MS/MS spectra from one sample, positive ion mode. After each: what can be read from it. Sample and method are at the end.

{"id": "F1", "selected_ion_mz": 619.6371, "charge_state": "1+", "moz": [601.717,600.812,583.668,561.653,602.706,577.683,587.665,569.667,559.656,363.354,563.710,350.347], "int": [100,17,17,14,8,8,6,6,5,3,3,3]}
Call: Reads as inorganic or metal-containing ion. Elutes at 68.1 min.

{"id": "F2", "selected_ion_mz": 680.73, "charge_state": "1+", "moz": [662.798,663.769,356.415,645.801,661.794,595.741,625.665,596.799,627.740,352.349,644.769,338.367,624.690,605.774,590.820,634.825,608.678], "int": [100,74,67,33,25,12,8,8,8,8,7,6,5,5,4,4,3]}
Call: Reads as inorganic or metal-containing ion. Elutes at 69.1 min.

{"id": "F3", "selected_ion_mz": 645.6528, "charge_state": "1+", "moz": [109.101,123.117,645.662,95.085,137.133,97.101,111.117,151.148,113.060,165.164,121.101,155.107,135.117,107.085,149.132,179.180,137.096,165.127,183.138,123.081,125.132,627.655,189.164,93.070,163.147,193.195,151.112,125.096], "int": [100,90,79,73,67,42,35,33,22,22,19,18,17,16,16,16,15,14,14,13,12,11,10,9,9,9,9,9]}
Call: Fragments with one fitting formula: 165.164 C12H21+, 163.147 C12H19+, 155.107 C9H15O2+, 151.148 C11H19+, 149.132 C11H17+, 137.133 C10H17+, 137.096 C9H13O+, 135.117 C10H15+, 125.132 C9H17+, 125.096 C8H13O+, 123.117 C9H15+, 123.081 C8H11O+, 121.101 C9H13+, 111.117 C8H15+, 109.101 C8H13+, 107.085 C8H11+, 97.101 C7H13+, 95.085 C7H11+, 93.070 C7H9+. Formula: undetermined. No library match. Elutes at 68.0 min.

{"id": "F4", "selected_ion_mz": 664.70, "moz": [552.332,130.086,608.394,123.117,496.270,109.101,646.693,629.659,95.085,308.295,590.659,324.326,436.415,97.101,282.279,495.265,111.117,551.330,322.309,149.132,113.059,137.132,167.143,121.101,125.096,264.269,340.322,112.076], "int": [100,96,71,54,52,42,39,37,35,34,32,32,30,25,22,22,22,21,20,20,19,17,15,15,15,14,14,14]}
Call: Fragments with one fitting formula: 149.132 C11H17+, 137.132 C10H17+, 130.086 C6H12NO2+, 125.096 C8H13O+, 123.117 C9H15+, 121.101 C9H13+, 111.117 C8H15+, 109.101 C8H13+, 97.101 C7H13+, 95.085 C7H11+. Formula: undetermined. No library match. Elutes at 68.8 min.

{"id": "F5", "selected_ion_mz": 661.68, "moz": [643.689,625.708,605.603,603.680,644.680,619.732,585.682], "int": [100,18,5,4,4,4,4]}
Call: Reads as inorganic or metal-containing ion. Elutes at 68.7 min.

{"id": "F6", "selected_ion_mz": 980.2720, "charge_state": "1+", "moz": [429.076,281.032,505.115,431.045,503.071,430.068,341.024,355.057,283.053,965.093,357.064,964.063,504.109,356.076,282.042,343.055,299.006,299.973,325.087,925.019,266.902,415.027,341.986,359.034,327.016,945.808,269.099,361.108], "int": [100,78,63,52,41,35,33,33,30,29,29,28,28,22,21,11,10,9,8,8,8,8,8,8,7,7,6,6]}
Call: Reads as siloxane background ion. A better scan would help confirm this. Elutes at 68.4 min.

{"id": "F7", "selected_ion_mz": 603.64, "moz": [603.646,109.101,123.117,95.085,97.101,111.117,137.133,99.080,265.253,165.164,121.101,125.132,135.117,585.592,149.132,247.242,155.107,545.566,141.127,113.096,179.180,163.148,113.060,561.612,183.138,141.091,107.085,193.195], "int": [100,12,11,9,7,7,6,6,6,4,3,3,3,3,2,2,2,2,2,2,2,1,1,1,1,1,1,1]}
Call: Fragments with one fitting formula: 165.164 C12H21+, 163.148 C12H19+, 155.107 C9H15O2+, 149.132 C11H17+, 141.127 C9H17O+, 141.091 C8H13O2+, 137.133 C10H17+, 135.117 C10H15+, 125.132 C9H17+, 123.117 C9H15+, 121.101 C9H13+, 113.096 C7H13O+, 113.060 C6H9O2+, 111.117 C8H15+, 109.101 C8H13+, 107.085 C8H11+, 97.101 C7H13+, 95.085 C7H11+. Formula: undetermined. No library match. Elutes at 67.8 min.

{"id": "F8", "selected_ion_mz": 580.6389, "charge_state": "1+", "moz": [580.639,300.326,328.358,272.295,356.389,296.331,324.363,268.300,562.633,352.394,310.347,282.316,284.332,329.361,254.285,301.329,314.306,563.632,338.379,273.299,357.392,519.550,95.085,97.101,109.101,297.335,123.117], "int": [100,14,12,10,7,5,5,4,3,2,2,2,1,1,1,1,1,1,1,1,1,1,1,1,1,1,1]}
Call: Formula: undetermined. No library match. Elutes at 67.6 min.

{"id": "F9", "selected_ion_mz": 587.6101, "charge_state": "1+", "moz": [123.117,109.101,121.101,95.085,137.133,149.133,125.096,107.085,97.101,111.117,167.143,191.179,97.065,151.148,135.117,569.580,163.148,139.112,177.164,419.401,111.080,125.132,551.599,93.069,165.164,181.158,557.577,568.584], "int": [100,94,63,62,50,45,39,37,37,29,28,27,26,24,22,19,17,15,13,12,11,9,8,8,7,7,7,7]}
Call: Fragments with one fitting formula: 167.143 C11H19O+, 165.164 C12H21+, 163.148 C12H19+, 151.148 C11H19+, 149.133 C11H17+, 139.112 C9H15O+, 137.133 C10H17+, 135.117 C10H15+, 125.132 C9H17+, 125.096 C8H13O+, 123.117 C9H15+, 121.101 C9H13+, 111.117 C8H15+, 111.080 C7H11O+, 109.101 C8H13+, 107.085 C8H11+, 97.101 C7H13+, 95.085 C7H11+, 93.069 C7H9+. Formula: undetermined. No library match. Elutes at 67.5 min.

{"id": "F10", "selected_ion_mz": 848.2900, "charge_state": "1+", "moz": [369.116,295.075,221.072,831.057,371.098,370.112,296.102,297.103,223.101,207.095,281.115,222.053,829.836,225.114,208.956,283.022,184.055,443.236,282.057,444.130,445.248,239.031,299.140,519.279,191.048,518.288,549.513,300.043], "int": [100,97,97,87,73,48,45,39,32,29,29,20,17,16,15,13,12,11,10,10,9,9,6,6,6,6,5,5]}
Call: Reads as siloxane background ion. A better scan would help confirm this. Elutes at 67.4 min.

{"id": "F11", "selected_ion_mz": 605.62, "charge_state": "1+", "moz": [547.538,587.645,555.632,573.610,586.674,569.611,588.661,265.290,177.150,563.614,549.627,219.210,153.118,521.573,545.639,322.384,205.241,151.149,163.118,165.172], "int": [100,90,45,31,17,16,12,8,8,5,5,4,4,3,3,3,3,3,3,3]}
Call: Reads as inorganic or metal-containing ion. Elutes at 68.1 min.

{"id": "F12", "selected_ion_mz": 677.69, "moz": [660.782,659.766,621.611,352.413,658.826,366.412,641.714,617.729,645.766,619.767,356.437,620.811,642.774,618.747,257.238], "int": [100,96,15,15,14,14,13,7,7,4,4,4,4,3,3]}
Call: Reads as inorganic or metal-containing ion. Elutes at 67.7 min.

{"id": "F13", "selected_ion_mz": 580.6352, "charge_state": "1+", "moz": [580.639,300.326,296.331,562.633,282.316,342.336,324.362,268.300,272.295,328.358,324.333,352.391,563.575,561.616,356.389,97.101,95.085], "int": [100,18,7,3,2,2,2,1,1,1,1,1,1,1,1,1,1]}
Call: Formula: undetermined. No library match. Elutes at 68.8 min.

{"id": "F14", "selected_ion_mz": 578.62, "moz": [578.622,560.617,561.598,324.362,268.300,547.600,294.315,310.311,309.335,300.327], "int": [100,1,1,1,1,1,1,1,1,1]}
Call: Reads as inorganic or metal-containing ion. A better scan would help confirm this. Elutes at 69.1 min.

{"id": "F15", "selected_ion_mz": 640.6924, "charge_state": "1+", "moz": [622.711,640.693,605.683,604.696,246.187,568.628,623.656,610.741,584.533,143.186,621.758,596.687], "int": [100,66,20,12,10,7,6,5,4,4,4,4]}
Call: Reads as inorganic or metal-containing ion. Elutes at 67.7 min.

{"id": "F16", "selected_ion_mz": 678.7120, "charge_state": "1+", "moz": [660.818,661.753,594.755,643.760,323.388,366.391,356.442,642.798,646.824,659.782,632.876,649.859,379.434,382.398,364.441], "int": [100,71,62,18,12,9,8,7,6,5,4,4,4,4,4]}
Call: Reads as inorganic or metal-containing ion. Elutes at 69.0 min.

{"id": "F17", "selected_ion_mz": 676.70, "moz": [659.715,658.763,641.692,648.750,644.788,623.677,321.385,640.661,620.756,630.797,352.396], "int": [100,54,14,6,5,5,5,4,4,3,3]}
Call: Reads as inorganic or metal-containing ion. Elutes at 68.6 min.

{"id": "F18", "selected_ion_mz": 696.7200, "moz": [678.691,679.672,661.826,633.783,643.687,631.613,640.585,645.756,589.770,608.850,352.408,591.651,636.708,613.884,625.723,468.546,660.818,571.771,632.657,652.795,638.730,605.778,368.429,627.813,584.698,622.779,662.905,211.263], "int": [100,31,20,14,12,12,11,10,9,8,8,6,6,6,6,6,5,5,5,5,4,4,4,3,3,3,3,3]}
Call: Reads as inorganic or metal-containing ion. Elutes at 68.8 min.

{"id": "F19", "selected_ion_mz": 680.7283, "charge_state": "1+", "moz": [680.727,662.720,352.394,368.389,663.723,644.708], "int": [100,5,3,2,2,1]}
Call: Reads as inorganic or metal-containing ion. A better scan would help confirm this. Elutes at 67.4 min.

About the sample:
Sample origin: Homo sapiens
MS platform: LTQ Orbitrap Velos
Preparation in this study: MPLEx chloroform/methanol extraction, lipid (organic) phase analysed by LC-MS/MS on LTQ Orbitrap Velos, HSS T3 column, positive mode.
Time: 48 h
Material: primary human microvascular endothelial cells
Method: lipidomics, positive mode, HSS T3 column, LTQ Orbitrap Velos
Treatment: icMERS-CoV infection
Extract: MPLEx chloroform phase (lipids)
Dataset: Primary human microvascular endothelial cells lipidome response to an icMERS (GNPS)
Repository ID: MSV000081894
